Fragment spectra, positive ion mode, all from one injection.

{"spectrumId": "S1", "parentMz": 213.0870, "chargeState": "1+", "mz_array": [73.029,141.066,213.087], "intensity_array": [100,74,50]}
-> Likely formula C9H12N2O4 ([M+H]+, ion C9H13N2O4+). Confidence 0.84. tR 11.9 min.

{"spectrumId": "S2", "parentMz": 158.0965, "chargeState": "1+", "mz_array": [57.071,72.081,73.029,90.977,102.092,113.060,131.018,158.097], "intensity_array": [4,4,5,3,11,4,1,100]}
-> Composition C11H12N+; not identified further. Possibly formed in the source. tR 11.9 min.

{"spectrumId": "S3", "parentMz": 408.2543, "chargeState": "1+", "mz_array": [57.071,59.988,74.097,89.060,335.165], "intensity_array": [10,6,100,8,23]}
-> Ranked ion formulas (unconfirmed): C26H34NO3+ (90% of fragment height). tR 11.9 min.

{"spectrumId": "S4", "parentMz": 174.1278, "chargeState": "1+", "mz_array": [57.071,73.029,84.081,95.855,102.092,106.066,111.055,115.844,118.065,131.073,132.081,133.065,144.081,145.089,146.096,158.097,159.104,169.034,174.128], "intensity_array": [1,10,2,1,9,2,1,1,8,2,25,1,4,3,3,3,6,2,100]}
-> Precursor loses C2H4 to 146.096, C3H6 to 132.081, C4H8 to 118.065. [M+H]+ of C12H15N; probably 2,2,4-Trimethyl-1,2-dihydroquinoline, CC1=CC(C)(C)Nc2ccccc21 or a near isomer. Likely class: Quinolines and derivatives. Confidence 0.71. tR 11.9 min.
Candidates for C12H15N [M+H]+, with the chance of each: 2,2,4-Trimethyl-1,2-dihydroquinoline, CC1=CC(C)(C)Nc2ccccc21 (0.46); not listed (0.54)

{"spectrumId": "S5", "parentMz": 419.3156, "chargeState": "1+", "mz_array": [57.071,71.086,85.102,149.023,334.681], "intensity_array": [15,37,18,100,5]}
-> Likely formula C26H42O4 ([M+H]+, ion C26H43O4+). Confidence 0.99. tR 11.9 min.
Candidates for C26H42O4 [M+H]+, with the chance of each: Diisononyl phthalate, CC(C)CCCCCCOC(=O)c1ccccc1C(=O)OCCCCCCC(C)C (0.30); Bis(3,5,5-trimethylhexyl) phthalate, CC(CCOC(=O)c1ccccc1C(=O)OCCC(C)CC(C)(C)C)CC(C)(C)C (0.05); bis(2,4-dimethylheptyl) benzene-1,2-dicarboxylate, CCCC(C)CC(C)COC(=O)c1ccccc1C(=O)OCC(C)CC(C)CCC (0.03); not listed (0.62)

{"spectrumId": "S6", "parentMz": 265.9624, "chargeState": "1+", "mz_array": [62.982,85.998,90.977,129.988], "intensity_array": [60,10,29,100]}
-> Reads as inorganic or metal-containing ion. Confidence 0.80. tR 11.9 min.

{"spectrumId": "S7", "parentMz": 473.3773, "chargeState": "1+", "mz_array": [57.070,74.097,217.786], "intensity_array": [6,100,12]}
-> Ranked ion formulas (unconfirmed): C26H53N2O3S+ (57% of fragment height). tR 12.0 min.

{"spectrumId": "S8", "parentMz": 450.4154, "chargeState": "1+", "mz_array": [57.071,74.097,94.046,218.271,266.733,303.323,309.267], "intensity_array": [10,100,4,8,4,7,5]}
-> Not annotated. tR 12.0 min.

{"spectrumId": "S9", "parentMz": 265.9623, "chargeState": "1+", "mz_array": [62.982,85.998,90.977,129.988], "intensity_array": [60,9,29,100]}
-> Reads as inorganic or metal-containing ion. Confidence 0.80. tR 12.0 min.

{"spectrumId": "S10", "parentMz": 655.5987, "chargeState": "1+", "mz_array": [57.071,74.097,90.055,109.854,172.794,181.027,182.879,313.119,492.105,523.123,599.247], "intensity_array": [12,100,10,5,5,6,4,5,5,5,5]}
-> Ranked ion formulas (unconfirmed): C39H79N2O5+ (45% of fragment height). tR 12.0 min.

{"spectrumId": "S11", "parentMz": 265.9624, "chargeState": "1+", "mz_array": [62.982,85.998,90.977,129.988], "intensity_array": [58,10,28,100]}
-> Reads as inorganic or metal-containing ion. Confidence 0.80. tR 12.1 min.

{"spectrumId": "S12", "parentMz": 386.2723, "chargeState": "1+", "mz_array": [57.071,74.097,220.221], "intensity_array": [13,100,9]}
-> Ranked ion formulas (unconfirmed): C21H40NO3S+ (49% of fragment height). Top candidate: [M+H]+ of C21H39NO3S. tR 12.1 min.

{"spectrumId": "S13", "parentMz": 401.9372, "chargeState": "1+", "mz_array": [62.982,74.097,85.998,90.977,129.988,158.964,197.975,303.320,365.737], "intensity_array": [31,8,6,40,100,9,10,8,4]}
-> Reads as inorganic or metal-containing ion. Confidence 0.80. tR 12.1 min.

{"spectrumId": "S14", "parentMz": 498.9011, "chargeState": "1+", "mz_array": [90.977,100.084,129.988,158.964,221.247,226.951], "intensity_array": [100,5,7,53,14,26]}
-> Likely salt cluster ion: C7H3O10F6Na6+. Confidence 0.96. tR 12.1 min.

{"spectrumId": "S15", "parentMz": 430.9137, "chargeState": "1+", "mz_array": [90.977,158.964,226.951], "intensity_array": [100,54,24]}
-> Likely salt cluster ion: C6H6O12Na7+. Confidence 0.84. tR 12.1 min.

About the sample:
Instrument: Q Exactive HF
Run details: run type: blank
Study: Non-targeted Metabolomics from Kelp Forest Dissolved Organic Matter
